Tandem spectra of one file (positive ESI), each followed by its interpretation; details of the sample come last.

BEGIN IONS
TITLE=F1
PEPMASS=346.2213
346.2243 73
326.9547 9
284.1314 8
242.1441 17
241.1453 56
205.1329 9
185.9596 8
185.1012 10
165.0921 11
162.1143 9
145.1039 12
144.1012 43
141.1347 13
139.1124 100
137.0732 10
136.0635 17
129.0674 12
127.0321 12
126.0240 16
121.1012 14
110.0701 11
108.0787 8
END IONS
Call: Fragments with one fitting formula: 139.1124 C9H15O+, 121.1012 C9H13+. Tentative formulas, best first: C17H32NO6+ (score 0.44, explains 38%). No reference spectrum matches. Elutes at 9.3 min. CE 15.

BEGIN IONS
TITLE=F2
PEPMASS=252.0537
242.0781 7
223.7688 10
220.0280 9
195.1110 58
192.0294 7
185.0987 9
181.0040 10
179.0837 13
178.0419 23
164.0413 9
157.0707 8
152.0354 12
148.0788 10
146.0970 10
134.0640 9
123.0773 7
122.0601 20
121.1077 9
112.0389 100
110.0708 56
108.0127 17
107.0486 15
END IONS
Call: Ion formula probably C8H14NO6S+. Another ion of the same compound would help confirm this. Elutes at 9.4 min. CE 15.

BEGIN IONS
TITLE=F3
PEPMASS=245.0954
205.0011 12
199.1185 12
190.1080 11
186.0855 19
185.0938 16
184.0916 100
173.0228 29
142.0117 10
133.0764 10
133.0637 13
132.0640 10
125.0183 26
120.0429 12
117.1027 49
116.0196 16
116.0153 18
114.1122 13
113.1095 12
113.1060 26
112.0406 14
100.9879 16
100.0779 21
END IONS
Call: Fragments with one fitting formula: 117.1027 C5H13N2O+. Formula: undetermined. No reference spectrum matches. Elutes at 9.4 min. CE 15.

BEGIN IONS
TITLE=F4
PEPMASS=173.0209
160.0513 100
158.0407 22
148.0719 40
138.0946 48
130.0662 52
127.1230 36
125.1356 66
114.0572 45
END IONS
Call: Formula: undetermined. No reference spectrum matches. Elutes at 9.4 min. CE 15.

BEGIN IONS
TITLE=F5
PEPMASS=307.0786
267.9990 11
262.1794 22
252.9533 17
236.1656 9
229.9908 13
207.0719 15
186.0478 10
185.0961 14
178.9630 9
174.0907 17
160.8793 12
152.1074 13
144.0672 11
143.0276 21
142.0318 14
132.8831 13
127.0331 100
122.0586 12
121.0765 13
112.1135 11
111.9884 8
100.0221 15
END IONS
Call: Fragments with one fitting formula: 121.0765 C7H9N2+. Formula: undetermined. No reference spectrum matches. Elutes at 9.5 min. CE 15.

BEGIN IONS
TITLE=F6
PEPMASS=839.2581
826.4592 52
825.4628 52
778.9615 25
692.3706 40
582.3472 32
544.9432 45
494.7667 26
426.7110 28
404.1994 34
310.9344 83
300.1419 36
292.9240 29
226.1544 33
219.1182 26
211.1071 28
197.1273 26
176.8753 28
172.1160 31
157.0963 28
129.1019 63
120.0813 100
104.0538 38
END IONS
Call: Fragments with one fitting formula: 120.0813 C8H10N+. Often a marker: 120.0813 (phenylalanine immonium); isomers are possible. Formula: undetermined. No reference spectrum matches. The spectrum may be mixed. Elutes at 9.5 min. CE 15.

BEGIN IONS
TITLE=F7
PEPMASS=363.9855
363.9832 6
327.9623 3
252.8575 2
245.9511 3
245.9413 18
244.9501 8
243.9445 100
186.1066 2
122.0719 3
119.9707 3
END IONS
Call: Likely inorganic or metal-containing ion. Elutes at 9.5 min. CE 15.

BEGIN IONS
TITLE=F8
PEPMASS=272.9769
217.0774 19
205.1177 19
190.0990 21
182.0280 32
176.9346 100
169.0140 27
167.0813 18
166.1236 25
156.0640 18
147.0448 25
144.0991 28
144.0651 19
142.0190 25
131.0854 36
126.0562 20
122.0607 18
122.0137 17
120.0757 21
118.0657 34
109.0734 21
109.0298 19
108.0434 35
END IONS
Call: Formula: undetermined. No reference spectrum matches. Elutes at 9.5 min. CE 15.

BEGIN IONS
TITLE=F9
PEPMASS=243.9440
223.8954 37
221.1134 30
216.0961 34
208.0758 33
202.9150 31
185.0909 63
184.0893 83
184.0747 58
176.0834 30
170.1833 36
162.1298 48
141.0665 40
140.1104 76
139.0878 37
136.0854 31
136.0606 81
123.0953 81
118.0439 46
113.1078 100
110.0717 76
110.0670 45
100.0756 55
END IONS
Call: Formula: undetermined. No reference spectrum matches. Elutes at 9.6 min. CE 15.

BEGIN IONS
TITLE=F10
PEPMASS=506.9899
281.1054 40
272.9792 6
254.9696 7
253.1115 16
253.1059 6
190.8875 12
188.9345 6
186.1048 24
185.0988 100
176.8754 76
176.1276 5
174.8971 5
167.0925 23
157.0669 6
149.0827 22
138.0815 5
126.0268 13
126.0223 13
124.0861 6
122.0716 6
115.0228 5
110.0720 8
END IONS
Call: Likely inorganic or metal-containing ion. This scan alone may not settle the call. Elutes at 9.6 min. CE 15.

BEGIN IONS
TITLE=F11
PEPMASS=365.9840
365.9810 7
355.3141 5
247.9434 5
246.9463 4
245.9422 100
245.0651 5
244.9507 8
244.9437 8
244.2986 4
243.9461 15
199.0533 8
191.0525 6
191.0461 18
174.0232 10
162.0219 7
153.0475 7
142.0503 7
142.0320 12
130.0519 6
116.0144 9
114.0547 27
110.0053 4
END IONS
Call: Likely inorganic or metal-containing ion. This scan alone may not settle the call. Elutes at 9.6 min. CE 15.

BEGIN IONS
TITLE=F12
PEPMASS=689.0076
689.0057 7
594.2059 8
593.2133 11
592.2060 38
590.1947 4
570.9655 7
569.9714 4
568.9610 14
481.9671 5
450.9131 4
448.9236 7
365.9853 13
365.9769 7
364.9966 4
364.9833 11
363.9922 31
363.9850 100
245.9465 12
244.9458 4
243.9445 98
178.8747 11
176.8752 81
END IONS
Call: Likely inorganic or metal-containing ion. Elutes at 9.6 min. CE 15.

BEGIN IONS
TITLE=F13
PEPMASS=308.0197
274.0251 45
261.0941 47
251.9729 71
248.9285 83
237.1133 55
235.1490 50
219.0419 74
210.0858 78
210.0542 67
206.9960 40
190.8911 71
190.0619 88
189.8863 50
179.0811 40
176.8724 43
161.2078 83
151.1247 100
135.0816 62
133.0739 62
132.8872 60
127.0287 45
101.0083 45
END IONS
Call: Ion formula probably C8H15KNO7S+. Another ion of the same compound would help confirm this. Some main peaks are unassigned, so the spectrum may be mixed. Elutes at 9.6 min. CE 15.

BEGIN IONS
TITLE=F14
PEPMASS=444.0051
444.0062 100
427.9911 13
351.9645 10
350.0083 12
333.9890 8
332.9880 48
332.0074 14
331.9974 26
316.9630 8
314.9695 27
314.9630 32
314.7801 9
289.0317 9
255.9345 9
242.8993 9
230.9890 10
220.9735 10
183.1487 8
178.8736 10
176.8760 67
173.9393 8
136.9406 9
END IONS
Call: Mass differences fit C5H7NO3 to 314.9630. Formula: undetermined. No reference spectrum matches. Elutes at 9.7 min. CE 15.

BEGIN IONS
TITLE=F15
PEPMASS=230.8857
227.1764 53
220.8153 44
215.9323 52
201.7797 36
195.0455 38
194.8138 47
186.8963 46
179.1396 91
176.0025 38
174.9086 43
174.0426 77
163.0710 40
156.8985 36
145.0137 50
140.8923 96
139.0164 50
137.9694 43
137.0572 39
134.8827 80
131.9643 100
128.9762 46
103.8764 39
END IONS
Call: Mass differences fit CO2 to 186.8963. Formula: undetermined. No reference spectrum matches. Elutes at 9.7 min. CE 15.

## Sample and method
Acquired on: Waters SYNAPT G2-S
